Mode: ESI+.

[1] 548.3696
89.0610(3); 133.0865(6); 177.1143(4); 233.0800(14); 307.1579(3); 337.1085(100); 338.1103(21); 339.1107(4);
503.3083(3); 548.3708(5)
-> Ion formula probably C24H54NO12+. A better scan would help confirm this. Much of the strong signal is not assigned to this ion. Retention time: 3.2 min.

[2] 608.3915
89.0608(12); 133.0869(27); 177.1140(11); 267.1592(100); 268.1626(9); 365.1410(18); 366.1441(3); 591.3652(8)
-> Likely HO-PEG13-OH, OCCOCCOCCOCCOCCOCCOCCOCCOCCOCCOCCOCCOCCO (C26H54O14, [M+NH4]+). A better scan would help confirm this. Estimated probability 0.87. Retention time: 3.4 min.
Chance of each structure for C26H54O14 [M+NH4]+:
HO-PEG13-OH, OCCOCCOCCOCCOCCOCCOCCOCCOCCOCCOCCOCCOCCO: 87%
other: 13%
Peaks:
591.3652: C26H55O14+
267.1592: C15H23O4+
177.1140: C8H17O4+ from *CCOCCOCCOCCO
133.0869: C6H13O3+ from *CCOCCOCCO
89.0608: C4H9O2+ from *CCOCCO

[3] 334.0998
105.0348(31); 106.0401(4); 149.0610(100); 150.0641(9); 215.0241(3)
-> No annotation. Retention time: 3.0 min.

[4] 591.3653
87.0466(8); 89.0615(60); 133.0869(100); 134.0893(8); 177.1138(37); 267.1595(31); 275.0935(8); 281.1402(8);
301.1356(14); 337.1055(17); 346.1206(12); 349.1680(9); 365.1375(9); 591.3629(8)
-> Likely HO-PEG13-OH, OCCOCCOCCOCCOCCOCCOCCOCCOCCOCCOCCOCCOCCO (C26H54O14, [M+H]+). A better scan would help confirm this. Estimated probability 0.77. Retention time: 3.4 min.
Chance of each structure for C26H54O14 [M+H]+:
HO-PEG13-OH, OCCOCCOCCOCCOCCOCCOCCOCCOCCOCCOCCOCCOCCO: 77%
other: 23%
Peaks:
591.3629: precursor
281.1402: C15H21O5+
275.0935: C15H15O5+
267.1595: C15H23O4+
177.1138: C8H17O4+ from *CCOCCOCCOCCO
133.0869: C6H13O3+ from *CCOCCOCCO
89.0615: C4H9O2+ from *CCOCCO

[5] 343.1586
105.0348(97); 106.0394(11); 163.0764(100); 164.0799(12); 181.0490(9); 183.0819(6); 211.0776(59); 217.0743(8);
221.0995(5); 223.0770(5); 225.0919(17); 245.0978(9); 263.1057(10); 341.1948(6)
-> [M+H]+ of C20H22O5; a weak lead is Di(propylene glycol) dibenzoate, CC(COCC(C)OC(=O)c1ccccc1)OC(=O)c1ccccc1 or something close to it. A better scan would help confirm this. Estimated probability 0.58. Retention time: 3.1 min.
Chance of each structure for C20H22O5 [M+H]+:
Di(propylene glycol) dibenzoate, CC(COCC(C)OC(=O)c1ccccc1)OC(=O)c1ccccc1: 38%
3-(3-benzoyloxypropoxy)propyl benzoate, O=C(OCCCOCCCOC(=O)c1ccccc1)c1ccccc1: 11%
2-(2-benzoyloxypropoxy)propyl benzoate, CC(COC(=O)c1ccccc1)OCC(C)OC(=O)c1ccccc1: 10%
3-(2-benzoyloxypropoxy)propyl benzoate, CC(COCCCOC(=O)c1ccccc1)OC(=O)c1ccccc1: 3%
other: 38%
Peaks:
263.1057: C18H15O2+
245.0978: C18H13O+
225.0919: C15H13O2+
223.0770: C15H11O2+
211.0776: C14H11O2+
183.0819: C13H11O+
181.0490: C9H9O4+
163.0764: C10H11O2+
105.0348: C7H5O+

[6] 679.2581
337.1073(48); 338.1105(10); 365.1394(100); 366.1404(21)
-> Ranked ion formulas (unconfirmed): C33H43O15+ (96% of fragment height); C28H43N2O17+ (100% of fragment height); C31H44NaO15+ (100% of fragment height). Retention time: 3.0 min.

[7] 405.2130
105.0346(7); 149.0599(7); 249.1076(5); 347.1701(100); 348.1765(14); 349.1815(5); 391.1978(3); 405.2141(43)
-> Ion formula probably C17H34NaO9+. Another ion of the same compound would help confirm this. Retention time: 2.9 min.

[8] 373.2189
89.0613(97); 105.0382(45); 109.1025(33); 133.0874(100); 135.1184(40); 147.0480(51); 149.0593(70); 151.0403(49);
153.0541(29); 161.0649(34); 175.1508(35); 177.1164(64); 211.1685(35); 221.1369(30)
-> [M+H]+ of C19H32O7; a weak lead is CC1=C(CCC(C)OC2OC(CO)C(O)C(O)C2O)C(C)(C)CC(=O)C1 or something close to it. A better scan would help confirm this. Estimated probability 0.54. Retention time: 3.6 min.
Chance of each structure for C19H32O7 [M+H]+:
CC1=C(CCC(C)OC2OC(CO)C(O)C(O)C2O)C(C)(C)CC(=O)C1: 45%
other: 55%
Peaks:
221.1369: C10H21O5+
211.1685: C13H23O2+
153.0541: C8H9O3+
151.0403: C8H7O3+
149.0593: C9H9O2+
135.1184: C10H15+
133.0874: C6H13O3+
109.1025: C8H13+
89.0613: C4H9O2+

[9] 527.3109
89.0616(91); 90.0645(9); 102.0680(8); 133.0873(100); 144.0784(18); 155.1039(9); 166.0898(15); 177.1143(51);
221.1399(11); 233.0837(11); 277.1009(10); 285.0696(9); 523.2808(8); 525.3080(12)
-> Ion formula probably C24H47O12+. Estimated probability 0.54. Retention time: 4.0 min.
Peaks:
233.0837: C13H13O4+
221.1399: C10H21O5+
177.1143: C8H17O4+
133.0873: C6H13O3+
89.0616: C4H9O2+

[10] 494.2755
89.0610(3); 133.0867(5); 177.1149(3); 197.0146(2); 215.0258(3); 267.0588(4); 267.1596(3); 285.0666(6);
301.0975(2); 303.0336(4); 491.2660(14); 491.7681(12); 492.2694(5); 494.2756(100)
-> Ion formula probably C24H41NNaO8+. Another ion of the same compound would help confirm this. Retention time: 3.9 min.

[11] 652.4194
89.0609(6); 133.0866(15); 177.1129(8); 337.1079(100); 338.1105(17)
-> Ion formula probably C28H62NO15+. Retention time: 3.5 min.

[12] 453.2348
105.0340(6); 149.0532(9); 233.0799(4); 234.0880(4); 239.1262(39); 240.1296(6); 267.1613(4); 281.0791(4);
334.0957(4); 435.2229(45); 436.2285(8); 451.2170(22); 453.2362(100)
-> Likely formula C19H34N4O7 ([M+Na]+, ion C19H34N4NaO7+). Another ion of the same compound would help confirm this. Estimated probability 0.85. Retention time: 2.9 min.
Peaks:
453.2362: precursor
435.2229: C19H32N4NaO6+
105.0340: C7H5O+

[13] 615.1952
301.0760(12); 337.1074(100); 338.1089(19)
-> Ranked ion formulas (unconfirmed): C27H35O16+ (100% of fragment height). Retention time: 2.7 min.

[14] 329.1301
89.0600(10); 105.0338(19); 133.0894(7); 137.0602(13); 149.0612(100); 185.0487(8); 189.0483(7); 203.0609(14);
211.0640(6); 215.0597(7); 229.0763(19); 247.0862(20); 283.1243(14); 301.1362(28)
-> Mass differences fit CO to 301.1362, CH2O2 to 283.1243. By mass alone: 89.0600 C4H9O2+. Retention time: 3.5 min.

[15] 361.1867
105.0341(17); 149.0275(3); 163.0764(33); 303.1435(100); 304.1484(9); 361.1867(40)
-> Ion formula probably C20H26NO5+. What was isolated is the M+1 isotope of that ion. Estimated probability 0.72. Retention time: 2.7 min.

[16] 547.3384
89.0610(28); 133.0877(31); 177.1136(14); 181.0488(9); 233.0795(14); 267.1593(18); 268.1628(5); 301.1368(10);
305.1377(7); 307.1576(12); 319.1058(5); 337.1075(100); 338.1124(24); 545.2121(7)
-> The ion is C24H51O13+. Much of the strong signal is not assigned to this ion. Retention time: 3.4 min.

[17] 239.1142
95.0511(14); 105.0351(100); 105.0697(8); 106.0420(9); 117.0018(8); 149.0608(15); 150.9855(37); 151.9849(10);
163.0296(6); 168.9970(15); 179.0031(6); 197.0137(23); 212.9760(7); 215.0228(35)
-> By mass alone: 95.0511 C6H7O+. Retention time: 3.8 min.

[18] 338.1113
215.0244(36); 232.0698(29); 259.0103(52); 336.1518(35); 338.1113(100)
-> Ion formula probably C18H18NaO5+. What was isolated is the M+1 isotope of that ion. Retention time: 3.2 min.

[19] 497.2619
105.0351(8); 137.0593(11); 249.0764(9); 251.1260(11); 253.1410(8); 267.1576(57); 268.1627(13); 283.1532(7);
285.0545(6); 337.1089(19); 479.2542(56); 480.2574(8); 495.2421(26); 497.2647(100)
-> Mass differences fit H2O to 479.2542. Ranked ion formulas (unconfirmed): C26H38N2NaO6+ (95% of fragment height). Retention time: 3.1 min.

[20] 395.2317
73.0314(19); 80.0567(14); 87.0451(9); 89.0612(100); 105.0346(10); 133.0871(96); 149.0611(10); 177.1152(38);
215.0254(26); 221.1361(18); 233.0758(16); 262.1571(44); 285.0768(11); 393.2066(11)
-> By mass alone: 89.0612 C4H9O2+, 87.0451 C4H7O2+. Retention time: 3.7 min.

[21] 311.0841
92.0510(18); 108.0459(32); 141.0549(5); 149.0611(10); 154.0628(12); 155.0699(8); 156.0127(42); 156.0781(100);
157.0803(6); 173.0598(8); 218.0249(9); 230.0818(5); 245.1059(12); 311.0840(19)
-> Tentatively Sulfadimethoxine, COc1cc(NS(=O)(=O)c2ccc(N)cc2)nc(OC)n1 (C12H14N4O4S, [M+H]+). Likely class: Benzene and substituted derivatives. A better scan would help confirm this. Estimated probability 0.66. Retention time: 3.9 min.
Chance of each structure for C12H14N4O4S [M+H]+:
Sulfadimethoxine, COc1cc(NS(=O)(=O)c2ccc(N)cc2)nc(OC)n1: 66%
sulphamoprine, COc1cc(OC)nc(NS(=O)(=O)c2ccc(N)cc2)n1: 8%
Sulfadoxine, COc1ncnc(NS(=O)(=O)c2ccc(N)cc2)c1OC: 4%
other: 22%
Peaks:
311.0840: precursor
245.1059: C12H13N4O2+
156.0781: C6H10N3O2+
156.0127: C6H6NO2S+
155.0699: C8H11O3+
149.0611: C9H9O2+
141.0549: C7H9O3+
108.0459: C6H6NO+
92.0510: C6H6N+

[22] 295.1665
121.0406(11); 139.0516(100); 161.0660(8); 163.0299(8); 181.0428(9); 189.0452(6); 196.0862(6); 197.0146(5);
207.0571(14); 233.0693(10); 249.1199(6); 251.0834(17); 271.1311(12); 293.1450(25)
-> Likely formula C15H22N2O4 ([M+H]+, ion C15H23N2O4+). A better scan would help confirm this. Estimated probability 0.80. Retention time: 3.3 min.
Peaks:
139.0516: C6H7N2O2+
121.0406: C6H5N2O+

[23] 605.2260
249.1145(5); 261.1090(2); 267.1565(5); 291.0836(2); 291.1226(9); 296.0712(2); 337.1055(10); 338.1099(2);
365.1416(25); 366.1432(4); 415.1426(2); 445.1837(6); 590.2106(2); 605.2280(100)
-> Likely Lyoniresinol 9'-glucoside, COc1cc(C2c3c(cc(OC)c(O)c3OC)CC(CO)C2COC2OC(CO)C(O)C(O)C2O)cc(OC)c1O or a close isomer (C28H38O13, [M+Na]+). Likely class: Lignan glycosides. Estimated probability 0.70. Retention time: 3.2 min.
Chance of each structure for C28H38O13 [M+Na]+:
Lyoniresinol 9'-glucoside, COc1cc(C2c3c(cc(OC)c(O)c3OC)CC(CO)C2COC2OC(CO)C(O)C(O)C2O)cc(OC)c1O: 70%
Lyoniresinol 9-glucoside, COc1cc(C2c3c(cc(OC)c(O)c3OC)CC(COC3OC(CO)C(O)C(O)C3O)C2CO)cc(OC)c1O: 3%
other: 27%
Peaks:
605.2280: precursor
337.1055: C18H18NaO5+
261.1090: C13H18NaO4+
249.1145: C14H17O4+

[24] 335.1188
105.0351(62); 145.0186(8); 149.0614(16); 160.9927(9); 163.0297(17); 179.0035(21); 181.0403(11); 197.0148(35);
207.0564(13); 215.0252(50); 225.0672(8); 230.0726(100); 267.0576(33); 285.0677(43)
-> Mass differences fit C5H8 to 267.0576. Ranked ion formulas (unconfirmed): C15H19N4O3S+ (97% of fragment height). Retention time: 3.7 min.

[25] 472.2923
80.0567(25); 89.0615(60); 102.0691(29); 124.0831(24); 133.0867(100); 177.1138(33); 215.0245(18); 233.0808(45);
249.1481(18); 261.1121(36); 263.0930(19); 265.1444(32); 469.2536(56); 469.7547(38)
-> Ion formula probably C24H42NO8+. A better scan would help confirm this. Estimated probability 0.77. Retention time: 3.9 min.
Peaks:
265.1444: C15H21O4+
249.1481: C15H21O3+
233.0808: C13H13O4+
177.1138: C8H17O4+
133.0867: C6H13O3+
89.0615: C4H9O2+

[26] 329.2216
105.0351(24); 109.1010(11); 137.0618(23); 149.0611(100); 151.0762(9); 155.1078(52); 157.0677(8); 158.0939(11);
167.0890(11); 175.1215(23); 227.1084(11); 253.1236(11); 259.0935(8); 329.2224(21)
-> Ion formula probably C15H29N4O4+. Estimated probability 0.71. Retention time: 3.3 min.
Chance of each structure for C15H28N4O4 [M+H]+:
CCCCCC(=O)CCC(=O)NC(CCCNC(=N)N)C(=O)O (in silico): 15%
other: 85%
Peaks:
175.1215: C11H15N2+
155.1078: C9H15O2+
151.0762: C9H11O2+
149.0611: C9H9O2+
137.0618: C8H9O2+
109.1010: C8H13+
105.0351: C7H5O+

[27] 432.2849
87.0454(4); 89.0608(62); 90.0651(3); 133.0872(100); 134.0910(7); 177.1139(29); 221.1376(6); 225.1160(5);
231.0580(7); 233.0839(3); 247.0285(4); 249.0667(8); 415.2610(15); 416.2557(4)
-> Likely Nonaethylene glycol, OCCOCCOCCOCCOCCOCCOCCOCCOCCO (C18H38O10, [M+NH4]+). Likely class: Organooxygen compounds. Estimated probability 0.85. Retention time: 3.0 min.
Chance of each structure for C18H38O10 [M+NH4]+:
Nonaethylene glycol, OCCOCCOCCOCCOCCOCCOCCOCCOCCO: 85%
other: 15%
Peaks:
221.1376: C10H21O5+ from *CCOCCOCCOCCOCCO
177.1139: C8H17O4+ from *CCOCCOCCOCCO
133.0872: C6H13O3+ from *CCOCCOCCO
89.0608: C4H9O2+ from *CCOCCO
87.0454: C4H7O2+

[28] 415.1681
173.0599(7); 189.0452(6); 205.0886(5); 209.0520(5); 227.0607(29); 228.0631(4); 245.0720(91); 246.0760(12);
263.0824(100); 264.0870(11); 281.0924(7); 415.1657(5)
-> Ranked ion formulas (unconfirmed): C22H27N2O4S+ (98% of fragment height). Retention time: 3.5 min.

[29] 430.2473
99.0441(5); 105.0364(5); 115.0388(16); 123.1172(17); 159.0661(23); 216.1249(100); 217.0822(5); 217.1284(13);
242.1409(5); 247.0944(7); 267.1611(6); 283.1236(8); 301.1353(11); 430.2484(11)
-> Likely COC(=O)CCC(=O)OCCN1C(C)(C)CC(OC(=O)CCC(=O)OC)CC1(C)C (C21H35NO8, [M+H]+). Estimated probability 0.75. Retention time: 3.5 min.
Chance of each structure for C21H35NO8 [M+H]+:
COC(=O)CCC(=O)OCCN1C(C)(C)CC(OC(=O)CCC(=O)OC)CC1(C)C: 75%
other: 25%
Peaks:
430.2484: precursor
267.1611: C15H23O4+
242.1409: C12H20NO4+
216.1249: C10H18NO4+
159.0661: C7H11O4+ from *CCOC(=O)CCC(=O)OC
123.1172: C9H15+
115.0388: C5H7O3+ from *C(=O)CCC(=O)OC
99.0441: C5H7O2+

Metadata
Source: Homo sapiens
Acquired on: maXis
Preparation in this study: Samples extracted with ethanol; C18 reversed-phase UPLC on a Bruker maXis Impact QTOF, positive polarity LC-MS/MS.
Material: skin swab
Method: C18 RP-UPLC maXis Impact positive mode
Clinical group: healthy late preterm infant
Accession: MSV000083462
